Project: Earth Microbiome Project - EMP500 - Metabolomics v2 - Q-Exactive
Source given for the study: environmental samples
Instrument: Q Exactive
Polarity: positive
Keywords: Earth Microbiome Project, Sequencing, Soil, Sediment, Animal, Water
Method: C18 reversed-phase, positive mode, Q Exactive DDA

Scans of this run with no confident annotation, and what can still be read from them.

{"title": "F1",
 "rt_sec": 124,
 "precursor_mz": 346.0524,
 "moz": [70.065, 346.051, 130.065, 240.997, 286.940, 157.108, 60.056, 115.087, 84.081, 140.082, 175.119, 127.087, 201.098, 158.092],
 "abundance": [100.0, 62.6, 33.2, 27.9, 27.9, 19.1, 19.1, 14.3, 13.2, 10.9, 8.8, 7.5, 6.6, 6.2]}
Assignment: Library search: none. Formula candidates: C12H16N3O5S2+ (73% of fragment height). Fragments with one fitting formula: 140.082 C6H10N3O+, 130.065 C9H8N+, 127.087 C6H11N2O+, 115.087 C5H11N2O+, 84.081 C5H10N+, 70.065 C4H8N+.

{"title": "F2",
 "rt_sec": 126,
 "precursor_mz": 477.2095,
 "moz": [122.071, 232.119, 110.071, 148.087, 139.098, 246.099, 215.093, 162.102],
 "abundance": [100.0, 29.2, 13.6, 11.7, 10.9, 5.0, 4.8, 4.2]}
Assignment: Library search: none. Formula candidates: C21H29N6O7+ (98% of fragment height). Fragments with one fitting formula: 148.087 C8H10N3+, 139.098 C6H11N4+, 122.071 C6H8N3+, 110.071 C5H8N3+.

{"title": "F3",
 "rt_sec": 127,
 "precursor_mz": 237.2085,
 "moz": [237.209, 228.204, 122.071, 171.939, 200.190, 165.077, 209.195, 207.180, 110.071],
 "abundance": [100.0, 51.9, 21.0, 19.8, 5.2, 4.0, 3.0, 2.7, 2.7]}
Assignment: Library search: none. Formula: undetermined. Fragments with one fitting formula: 122.071 C6H8N3+, 110.071 C5H8N3+.

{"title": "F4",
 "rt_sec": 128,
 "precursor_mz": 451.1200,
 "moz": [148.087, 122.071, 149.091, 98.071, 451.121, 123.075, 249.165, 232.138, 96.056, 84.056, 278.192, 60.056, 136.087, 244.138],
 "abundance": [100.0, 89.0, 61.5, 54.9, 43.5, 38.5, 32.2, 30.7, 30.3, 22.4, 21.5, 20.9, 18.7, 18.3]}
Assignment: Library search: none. Formula: undetermined. Fragments with one fitting formula: 148.087 C8H10N3+, 136.087 C7H10N3+, 122.071 C6H8N3+, 98.071 C4H8N3+, 96.056 C4H6N3+, 84.056 C3H6N3+.

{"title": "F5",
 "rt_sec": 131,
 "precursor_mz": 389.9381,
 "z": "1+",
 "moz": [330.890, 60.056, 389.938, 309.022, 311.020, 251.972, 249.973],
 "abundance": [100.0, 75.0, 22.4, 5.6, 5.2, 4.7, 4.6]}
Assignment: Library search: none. Formula candidates: C11H9BrN3O6S+ (77% of fragment height).

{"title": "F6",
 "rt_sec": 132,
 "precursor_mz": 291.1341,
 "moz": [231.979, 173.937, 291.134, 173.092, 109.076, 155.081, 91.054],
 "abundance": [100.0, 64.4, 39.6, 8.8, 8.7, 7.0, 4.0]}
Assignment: Tentative composition C15H19N2O4+. This ion alone may not settle the call. Some main peaks are unassigned, so the spectrum may be mixed.

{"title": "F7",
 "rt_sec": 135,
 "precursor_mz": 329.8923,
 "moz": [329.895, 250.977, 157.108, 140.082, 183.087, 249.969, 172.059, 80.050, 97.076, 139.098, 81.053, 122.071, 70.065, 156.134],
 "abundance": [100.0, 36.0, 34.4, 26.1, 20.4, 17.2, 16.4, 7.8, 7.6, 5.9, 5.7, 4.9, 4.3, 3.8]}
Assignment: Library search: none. Formula: undetermined. Fragments with one fitting formula: 122.071 C6H8N3+, 97.076 C5H9N2+, 80.050 C5H6N+, 70.065 C4H8N+.

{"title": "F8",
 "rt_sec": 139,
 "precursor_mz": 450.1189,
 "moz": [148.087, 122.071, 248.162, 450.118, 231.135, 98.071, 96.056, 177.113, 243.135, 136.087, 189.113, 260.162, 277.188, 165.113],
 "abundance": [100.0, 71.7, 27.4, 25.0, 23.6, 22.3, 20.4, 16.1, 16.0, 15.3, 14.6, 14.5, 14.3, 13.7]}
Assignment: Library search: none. Formula candidates: C17H20N7O6S+ (96% of fragment height). Top candidate: [M+H]+ of C17H19N7O6S. Assuming C17H20N7O6S+: fragment formulas: 243.135 C12H15N6+, 231.135 C11H15N6+, 189.113 C10H13N4+, 177.113 C9H13N4+, 165.113 C8H13N4+, 148.087 C8H10N3+, 136.087 C7H10N3+, 122.071 C6H8N3+, 98.071 C4H8N3+, 96.056 C4H6N3+.

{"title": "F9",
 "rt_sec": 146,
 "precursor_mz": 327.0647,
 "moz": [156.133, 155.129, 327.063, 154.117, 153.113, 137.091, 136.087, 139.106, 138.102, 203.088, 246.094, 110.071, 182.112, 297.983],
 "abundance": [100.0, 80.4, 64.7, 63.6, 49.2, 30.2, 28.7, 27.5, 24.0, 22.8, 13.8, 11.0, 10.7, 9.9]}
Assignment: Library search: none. Formula: undetermined. Fragments with one fitting formula: 110.071 C5H8N3+.

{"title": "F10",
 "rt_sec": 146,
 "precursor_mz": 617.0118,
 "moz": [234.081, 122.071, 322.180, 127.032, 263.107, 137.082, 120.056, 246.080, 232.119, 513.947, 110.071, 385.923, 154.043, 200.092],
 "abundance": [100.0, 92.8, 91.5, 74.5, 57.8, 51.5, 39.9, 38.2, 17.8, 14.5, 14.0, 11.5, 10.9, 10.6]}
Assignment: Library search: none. Formula: undetermined. Fragments with one fitting formula: 137.082 C6H9N4+, 122.071 C6H8N3+, 120.056 C6H6N3+, 110.071 C5H8N3+.

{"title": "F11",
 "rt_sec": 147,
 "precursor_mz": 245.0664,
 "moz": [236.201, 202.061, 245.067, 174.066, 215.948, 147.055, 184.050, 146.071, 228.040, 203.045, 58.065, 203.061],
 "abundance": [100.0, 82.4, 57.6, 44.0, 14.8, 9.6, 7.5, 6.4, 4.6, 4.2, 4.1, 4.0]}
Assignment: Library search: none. Formula: undetermined. Mass differences fit HNCO to 202.061. Fragments with one fitting formula: 146.071 C8H8N3+.

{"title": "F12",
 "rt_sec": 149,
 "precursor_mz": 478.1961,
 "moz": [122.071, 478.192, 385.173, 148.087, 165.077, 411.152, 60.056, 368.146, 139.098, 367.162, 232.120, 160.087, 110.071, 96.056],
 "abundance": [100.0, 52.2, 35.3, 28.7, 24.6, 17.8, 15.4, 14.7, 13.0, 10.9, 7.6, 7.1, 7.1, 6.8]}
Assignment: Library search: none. Formula: undetermined. Fragments with one fitting formula: 160.087 C9H10N3+, 148.087 C8H10N3+, 139.098 C6H11N4+, 122.071 C6H8N3+, 110.071 C5H8N3+, 96.056 C4H6N3+.

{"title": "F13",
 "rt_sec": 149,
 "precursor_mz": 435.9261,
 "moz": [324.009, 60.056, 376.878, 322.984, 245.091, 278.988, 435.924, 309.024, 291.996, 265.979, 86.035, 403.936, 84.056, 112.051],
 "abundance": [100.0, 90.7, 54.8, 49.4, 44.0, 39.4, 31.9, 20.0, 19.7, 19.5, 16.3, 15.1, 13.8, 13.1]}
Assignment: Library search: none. Formula: undetermined. Fragments with one fitting formula: 112.051 C4H6N3O+, 84.056 C3H6N3+.

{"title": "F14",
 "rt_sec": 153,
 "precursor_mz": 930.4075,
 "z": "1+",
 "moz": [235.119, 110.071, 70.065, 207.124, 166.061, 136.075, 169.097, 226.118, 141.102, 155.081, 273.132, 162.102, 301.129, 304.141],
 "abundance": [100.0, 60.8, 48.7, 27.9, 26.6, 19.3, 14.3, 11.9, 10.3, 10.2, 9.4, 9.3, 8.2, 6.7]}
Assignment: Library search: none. Formula: undetermined. Fragments with one fitting formula: 169.097 C8H13N2O2+, 162.102 C9H12N3+, 155.081 C7H11N2O2+, 141.102 C7H13N2O+, 136.075 C8H10NO+, 110.071 C5H8N3+, 70.065 C4H8N+.

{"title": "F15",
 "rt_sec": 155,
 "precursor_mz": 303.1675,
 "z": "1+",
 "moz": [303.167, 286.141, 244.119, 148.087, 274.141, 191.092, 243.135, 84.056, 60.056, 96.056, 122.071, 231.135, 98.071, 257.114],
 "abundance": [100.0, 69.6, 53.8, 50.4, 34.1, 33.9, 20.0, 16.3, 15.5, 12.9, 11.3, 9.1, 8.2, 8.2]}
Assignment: Likely formula C13H18N8O ([M+H]+, ion C13H19N8O+).
Assigned peaks: m/z 84.056 C3H6N3+; m/z 96.056 C4H6N3+; m/z 98.071 C4H8N3+; m/z 122.071 C6H8N3+; m/z 148.087 C8H10N3+; m/z 191.092 C9H11N4O+; m/z 231.135 C11H15N6+ (C2H4N2O lost); m/z 243.135 C12H15N6+ (CH4N2O lost); m/z 244.119 C12H14N5O+ (CH5N3 lost); m/z 257.114 C12H13N6O+ (CH6N2 lost); m/z 274.141 C12H16N7O+ (CH3N lost); m/z 286.141 C13H16N7O+ (NH3 lost); m/z 303.167 precursor
